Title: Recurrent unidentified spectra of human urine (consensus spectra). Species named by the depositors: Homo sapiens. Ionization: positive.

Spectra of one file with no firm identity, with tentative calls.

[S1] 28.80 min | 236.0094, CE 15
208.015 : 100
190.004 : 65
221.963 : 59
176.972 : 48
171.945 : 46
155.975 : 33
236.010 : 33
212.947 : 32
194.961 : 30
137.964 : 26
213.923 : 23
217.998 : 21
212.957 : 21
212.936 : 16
Likely inorganic or metal-containing ion.

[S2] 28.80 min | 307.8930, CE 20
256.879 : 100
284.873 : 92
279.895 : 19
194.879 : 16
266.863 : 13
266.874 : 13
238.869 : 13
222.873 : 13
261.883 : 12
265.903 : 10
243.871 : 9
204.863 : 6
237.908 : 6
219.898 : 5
Likely inorganic or metal-containing ion.

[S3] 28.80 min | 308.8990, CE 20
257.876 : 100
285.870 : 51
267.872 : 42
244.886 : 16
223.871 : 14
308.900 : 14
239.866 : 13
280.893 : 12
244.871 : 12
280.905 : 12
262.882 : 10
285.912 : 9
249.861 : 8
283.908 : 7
Likely inorganic or metal-containing ion.

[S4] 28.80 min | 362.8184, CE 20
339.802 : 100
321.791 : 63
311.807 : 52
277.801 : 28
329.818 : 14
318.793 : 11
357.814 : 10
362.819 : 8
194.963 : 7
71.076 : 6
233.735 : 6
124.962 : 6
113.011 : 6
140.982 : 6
Likely inorganic or metal-containing ion.

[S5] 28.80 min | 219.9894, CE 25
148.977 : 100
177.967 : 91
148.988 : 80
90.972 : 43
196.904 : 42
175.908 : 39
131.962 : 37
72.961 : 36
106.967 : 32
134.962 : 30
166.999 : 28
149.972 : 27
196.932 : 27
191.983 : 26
Likely inorganic or metal-containing ion.

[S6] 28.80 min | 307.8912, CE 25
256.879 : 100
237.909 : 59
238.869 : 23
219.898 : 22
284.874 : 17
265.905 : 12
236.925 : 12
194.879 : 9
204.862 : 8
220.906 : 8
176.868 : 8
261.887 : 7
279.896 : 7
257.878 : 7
Likely inorganic or metal-containing ion.

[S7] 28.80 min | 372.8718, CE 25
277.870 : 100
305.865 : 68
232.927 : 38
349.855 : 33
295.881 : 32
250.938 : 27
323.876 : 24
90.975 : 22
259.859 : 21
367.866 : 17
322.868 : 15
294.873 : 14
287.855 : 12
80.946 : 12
Likely inorganic or metal-containing ion.

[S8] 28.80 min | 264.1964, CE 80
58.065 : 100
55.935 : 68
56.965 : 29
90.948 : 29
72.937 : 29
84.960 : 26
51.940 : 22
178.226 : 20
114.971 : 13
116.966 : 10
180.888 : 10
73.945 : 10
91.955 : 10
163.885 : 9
C16H26NO2+; most likely C16H25NO2 as [M+H]+. No structure assigned. Some main peaks are unassigned, so the spectrum may be mixed.
